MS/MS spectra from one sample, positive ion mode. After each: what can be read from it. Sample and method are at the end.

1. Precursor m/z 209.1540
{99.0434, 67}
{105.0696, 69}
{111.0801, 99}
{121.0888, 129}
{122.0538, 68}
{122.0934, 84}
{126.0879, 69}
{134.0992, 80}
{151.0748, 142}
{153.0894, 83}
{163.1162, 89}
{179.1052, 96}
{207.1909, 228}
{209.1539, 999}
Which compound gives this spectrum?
Ion formula probably C13H21O2+. It comes off at 316 s.

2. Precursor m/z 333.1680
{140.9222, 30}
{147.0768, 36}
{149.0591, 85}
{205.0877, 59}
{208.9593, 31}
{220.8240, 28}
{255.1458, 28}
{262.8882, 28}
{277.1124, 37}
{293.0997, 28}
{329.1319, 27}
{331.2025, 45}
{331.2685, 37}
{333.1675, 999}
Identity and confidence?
Ion formula probably C17H26NaO5+. A better scan would help confirm this. It comes off at 348 s.

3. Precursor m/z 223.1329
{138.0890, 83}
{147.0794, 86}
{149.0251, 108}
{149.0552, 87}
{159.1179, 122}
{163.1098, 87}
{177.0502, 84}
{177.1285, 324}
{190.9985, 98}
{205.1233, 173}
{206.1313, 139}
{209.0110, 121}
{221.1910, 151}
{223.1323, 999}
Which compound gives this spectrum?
Composition C13H19O3+; not identified further. It comes off at 344 s.

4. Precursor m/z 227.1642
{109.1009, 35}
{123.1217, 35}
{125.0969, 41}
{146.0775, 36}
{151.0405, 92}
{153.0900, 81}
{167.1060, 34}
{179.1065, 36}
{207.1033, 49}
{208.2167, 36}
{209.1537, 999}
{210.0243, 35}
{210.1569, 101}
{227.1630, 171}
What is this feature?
Ion formula probably C13H23O3+. A better scan would help confirm this. Confidence 0.88. It comes off at 316 s.
Fragment ions: 227.1630 C13H23O3+ (precursor) | 209.1537 C13H21O2+ | 125.0969 C8H13O+

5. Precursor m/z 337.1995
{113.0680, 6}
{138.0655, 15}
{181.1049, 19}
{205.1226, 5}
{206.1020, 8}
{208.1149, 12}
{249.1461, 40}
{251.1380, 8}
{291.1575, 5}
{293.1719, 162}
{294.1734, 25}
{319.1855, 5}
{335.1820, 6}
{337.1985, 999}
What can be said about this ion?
[M+H]+ of C15H24N6O3, probably C1CN(c2nc(N3CCOCC3)nc(N3CCOCC3)n2)CCO1. Likely class: Triazines. Confidence 0.73. It comes off at 262 s.
Fragment ions: 337.1985 C15H25N6O3+ (precursor) | 293.1719 C13H21N6O2+ | 249.1461 C11H17N6O+ | 138.0655 C6H8N3O+
Possible structures for C15H24N6O3 [M+H]+ (probability): C1CN(c2nc(N3CCOCC3)nc(N3CCOCC3)n2)CCO1 (0.73) | 4-(3,5-dimorpholin-4-yl-1,2,4-triazin-6-yl)morpholine, C1CN(c2nnc(N3CCOCC3)c(N3CCOCC3)n2)CCO1 (0.04) | not listed (0.23)

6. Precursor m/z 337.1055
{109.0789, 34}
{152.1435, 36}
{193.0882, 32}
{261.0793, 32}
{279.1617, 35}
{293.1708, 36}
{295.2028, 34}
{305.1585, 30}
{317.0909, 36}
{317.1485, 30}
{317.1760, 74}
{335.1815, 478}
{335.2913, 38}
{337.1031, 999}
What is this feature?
Ion formula probably C18H18NaO5+. The call may need more than this one scan. It comes off at 368 s.

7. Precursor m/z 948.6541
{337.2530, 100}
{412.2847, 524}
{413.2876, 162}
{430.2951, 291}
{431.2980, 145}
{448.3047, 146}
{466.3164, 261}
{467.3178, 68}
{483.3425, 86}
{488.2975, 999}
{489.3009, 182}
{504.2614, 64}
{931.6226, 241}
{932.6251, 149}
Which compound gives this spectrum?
Tentatively glycocholic acid, CC(CCC(=O)NCC(=O)O)C1CCC2C3C(O)CC4CC(O)CCC4(C)C3CC(O)C12C or a related isomer (C26H43NO6, [2M+NH4]+). Likely class: Steroids and steroid derivatives. This ion alone may not settle the call. Confidence 0.51. It comes off at 339 s.
Fragment ions: 932.6251 C51H86N3O12+ | 931.6226 C52H87N2O12+ | 483.3425 C26H47N2O6+ | 337.2530 C24H33O+

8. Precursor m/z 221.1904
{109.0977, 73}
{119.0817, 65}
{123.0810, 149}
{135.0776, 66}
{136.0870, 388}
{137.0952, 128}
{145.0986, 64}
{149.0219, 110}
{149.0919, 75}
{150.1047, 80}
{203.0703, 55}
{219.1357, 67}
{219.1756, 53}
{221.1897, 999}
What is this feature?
Likely formula C15H24O ([M+H]+, ion C15H25O+). It comes off at 313 s.

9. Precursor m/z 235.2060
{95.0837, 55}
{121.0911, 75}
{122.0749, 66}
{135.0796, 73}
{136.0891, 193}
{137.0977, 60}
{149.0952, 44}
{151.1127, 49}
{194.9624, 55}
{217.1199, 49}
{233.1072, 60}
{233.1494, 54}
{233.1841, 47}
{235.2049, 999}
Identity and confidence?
Ion formula probably C16H27O+. It comes off at 344 s.

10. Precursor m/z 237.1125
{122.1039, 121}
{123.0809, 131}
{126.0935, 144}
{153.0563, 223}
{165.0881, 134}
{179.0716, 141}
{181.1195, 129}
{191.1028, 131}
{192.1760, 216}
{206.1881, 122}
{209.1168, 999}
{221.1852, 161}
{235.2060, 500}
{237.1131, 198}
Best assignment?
Composition C13H17O4+; not identified further. Much of the strong signal is not assigned to this ion. It comes off at 377 s.

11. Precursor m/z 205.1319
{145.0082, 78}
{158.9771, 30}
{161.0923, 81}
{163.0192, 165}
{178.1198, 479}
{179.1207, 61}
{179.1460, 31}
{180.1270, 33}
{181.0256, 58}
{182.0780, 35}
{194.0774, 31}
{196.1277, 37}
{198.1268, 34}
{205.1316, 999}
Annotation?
Ion formula probably C10H18N2NaO+. A better scan would help confirm this. Confidence 0.82. It comes off at 248 s.
Fragment ions: 205.1316 C10H18N2NaO+ (precursor) | 178.1198 C9H17NNaO+

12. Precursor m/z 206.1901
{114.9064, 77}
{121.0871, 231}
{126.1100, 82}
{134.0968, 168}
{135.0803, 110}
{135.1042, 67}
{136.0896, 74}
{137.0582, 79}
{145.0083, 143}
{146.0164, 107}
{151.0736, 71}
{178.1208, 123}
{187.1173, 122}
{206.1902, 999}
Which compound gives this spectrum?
Ion formula probably C14H24N+. It comes off at 315 s.

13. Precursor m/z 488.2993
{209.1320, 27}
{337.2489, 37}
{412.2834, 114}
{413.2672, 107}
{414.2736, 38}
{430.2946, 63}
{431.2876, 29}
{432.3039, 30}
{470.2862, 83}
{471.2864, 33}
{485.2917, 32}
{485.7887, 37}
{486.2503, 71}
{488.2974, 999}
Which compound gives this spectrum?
Tentatively glycocholic acid, CC(CCC(=O)NCC(=O)O)C1CCC2C3C(O)CC4CC(O)CCC4(C)C3CC(O)C12C or a related isomer (C26H43NO6, [M+Na]+). Confidence 0.63. It comes off at 339 s.
Fragment ions: 488.2974 C26H43NNaO6+ (precursor) | 470.2862 C26H41NNaO5+ | 413.2672 C24H38NaO4+ | 337.2489 C22H34NaO+

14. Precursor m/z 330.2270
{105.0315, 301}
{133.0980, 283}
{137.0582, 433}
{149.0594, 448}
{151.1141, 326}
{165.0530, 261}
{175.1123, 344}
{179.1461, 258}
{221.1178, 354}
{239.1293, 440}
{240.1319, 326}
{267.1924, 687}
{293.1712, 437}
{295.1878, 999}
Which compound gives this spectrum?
Ion formula probably C17H32NO5+. Much of the strong signal is not assigned to this ion. It comes off at 366 s.

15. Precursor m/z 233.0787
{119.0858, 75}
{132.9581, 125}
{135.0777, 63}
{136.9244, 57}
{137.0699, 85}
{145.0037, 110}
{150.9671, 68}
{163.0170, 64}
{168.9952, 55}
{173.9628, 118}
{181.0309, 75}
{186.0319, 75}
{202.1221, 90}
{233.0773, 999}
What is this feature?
Composition C11H14NaO4+; not identified further. This ion alone may not settle the call. It comes off at 265 s.

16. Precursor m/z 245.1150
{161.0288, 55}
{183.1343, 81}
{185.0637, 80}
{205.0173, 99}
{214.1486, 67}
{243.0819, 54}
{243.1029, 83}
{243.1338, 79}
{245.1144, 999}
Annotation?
Composition C13H18NaO3+; not identified further. This ion alone may not settle the call. It comes off at 343 s.

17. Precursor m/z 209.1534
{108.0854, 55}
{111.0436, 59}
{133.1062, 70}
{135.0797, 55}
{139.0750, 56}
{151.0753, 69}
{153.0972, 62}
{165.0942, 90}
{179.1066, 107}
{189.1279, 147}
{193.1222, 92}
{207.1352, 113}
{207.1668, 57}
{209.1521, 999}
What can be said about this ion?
Likely formula C13H20O2 ([M+H]+, ion C13H21O2+). It comes off at 347 s.

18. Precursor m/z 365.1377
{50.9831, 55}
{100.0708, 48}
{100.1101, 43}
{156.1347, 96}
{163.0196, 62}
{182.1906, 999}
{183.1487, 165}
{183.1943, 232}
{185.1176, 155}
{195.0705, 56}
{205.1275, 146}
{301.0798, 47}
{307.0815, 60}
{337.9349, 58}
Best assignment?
Tentative formulas, best first: C14H25N2O7S+ 0.08. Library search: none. It comes off at 247 s.

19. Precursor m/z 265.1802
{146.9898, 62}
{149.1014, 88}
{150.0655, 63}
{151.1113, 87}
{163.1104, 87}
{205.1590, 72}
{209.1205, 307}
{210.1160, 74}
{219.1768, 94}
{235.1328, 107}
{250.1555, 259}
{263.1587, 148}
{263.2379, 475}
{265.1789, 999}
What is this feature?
Ion formula probably C16H25O3+. It comes off at 372 s.

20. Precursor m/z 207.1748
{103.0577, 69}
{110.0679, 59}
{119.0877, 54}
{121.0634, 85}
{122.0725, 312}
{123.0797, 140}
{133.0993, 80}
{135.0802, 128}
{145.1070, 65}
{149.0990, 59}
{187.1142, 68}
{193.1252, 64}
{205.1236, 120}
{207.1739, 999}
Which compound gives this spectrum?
Likely formula C14H22O ([M+H]+, ion C14H23O+). It comes off at 303 s.

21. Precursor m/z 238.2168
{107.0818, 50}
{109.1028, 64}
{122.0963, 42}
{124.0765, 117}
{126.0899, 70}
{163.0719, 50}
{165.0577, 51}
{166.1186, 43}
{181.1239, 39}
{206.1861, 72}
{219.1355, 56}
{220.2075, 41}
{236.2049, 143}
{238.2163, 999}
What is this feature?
Ion formula probably C15H28NO+. It comes off at 374 s.

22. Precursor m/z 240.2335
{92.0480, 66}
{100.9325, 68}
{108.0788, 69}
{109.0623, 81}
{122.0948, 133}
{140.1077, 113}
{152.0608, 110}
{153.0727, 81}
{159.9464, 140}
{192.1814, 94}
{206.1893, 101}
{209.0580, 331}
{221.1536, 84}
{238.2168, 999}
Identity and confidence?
Ion formula probably C15H30NO+. A better scan would help confirm this. It comes off at 371 s.

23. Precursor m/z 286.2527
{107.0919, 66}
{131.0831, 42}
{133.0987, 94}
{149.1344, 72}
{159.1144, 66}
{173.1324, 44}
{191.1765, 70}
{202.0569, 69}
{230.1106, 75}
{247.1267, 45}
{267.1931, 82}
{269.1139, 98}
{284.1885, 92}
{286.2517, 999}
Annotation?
Ion formula probably C20H32N+. It comes off at 381 s.

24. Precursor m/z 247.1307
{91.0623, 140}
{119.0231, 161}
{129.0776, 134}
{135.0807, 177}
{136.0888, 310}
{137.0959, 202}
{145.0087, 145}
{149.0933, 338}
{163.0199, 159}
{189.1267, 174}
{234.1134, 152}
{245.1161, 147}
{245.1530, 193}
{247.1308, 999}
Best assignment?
Ion formula probably C13H20NaO3+. This ion alone may not settle the call. It comes off at 359 s.

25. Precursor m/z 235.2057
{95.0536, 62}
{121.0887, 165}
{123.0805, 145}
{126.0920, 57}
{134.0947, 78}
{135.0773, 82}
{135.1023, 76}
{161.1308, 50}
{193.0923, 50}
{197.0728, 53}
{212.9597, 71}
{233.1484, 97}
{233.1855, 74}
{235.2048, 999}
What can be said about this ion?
Ion formula probably C16H27O+. A better scan would help confirm this. It comes off at 369 s.

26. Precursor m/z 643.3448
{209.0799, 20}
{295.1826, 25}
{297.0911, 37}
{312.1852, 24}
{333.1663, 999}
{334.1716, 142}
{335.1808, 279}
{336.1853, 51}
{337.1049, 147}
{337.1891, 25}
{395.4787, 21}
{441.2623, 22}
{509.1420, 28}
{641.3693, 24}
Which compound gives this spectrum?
Tentative formulas, best first: C29H56O13P+ 0.10. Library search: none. It comes off at 362 s.

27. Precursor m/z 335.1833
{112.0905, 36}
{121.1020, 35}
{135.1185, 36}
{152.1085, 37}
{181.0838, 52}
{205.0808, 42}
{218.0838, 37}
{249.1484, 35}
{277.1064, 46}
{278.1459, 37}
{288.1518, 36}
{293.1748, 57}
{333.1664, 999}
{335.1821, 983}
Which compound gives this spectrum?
Ion formula probably C17H28NaO5+. It comes off at 367 s.

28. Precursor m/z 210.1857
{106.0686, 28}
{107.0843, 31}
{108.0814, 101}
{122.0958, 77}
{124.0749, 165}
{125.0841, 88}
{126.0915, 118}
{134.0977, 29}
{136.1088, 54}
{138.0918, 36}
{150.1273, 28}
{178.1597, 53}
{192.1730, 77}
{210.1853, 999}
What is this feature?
Ion formula probably C13H24NO+. Confidence 0.86. It comes off at 337 s.
Fragment ions: 210.1853 C13H24NO+ (precursor) | 178.1597 C12H20N+ | 150.1273 C10H16N+ | 138.0918 C8H12NO+ | 126.0915 C7H12NO+ | 124.0749 C7H10NO+ | 122.0958 C8H12N+ | 108.0814 C7H10N+

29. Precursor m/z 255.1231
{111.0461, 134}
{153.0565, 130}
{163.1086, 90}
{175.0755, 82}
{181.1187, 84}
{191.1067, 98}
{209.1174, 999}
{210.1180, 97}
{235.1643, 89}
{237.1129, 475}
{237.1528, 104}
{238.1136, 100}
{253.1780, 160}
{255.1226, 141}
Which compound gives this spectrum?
Likely formula C13H18O5 ([M+H]+, ion C13H19O5+). Confidence 0.90. It comes off at 377 s.
Fragment ions: 255.1226 C13H19O5+ (precursor) | 237.1129 C13H17O4+ | 209.1174 C12H17O3+ | 191.1067 C12H15O2+ | 175.0755 C11H11O2+

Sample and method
Sample origin: Tunicata
Acquired on: Bruker Maxis qTOF
Study design: Extracts of South African tunicates were profiled by LC-MS/MS for molecular networking. The runs are individual collected specimens with no designed comparison.
Preparation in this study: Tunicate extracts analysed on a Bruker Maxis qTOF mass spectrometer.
Run details: method: Bruker Maxis qTOF; material: tunicate extract; setting: South Africa marine collection
Dataset: South African Tunicate Collection
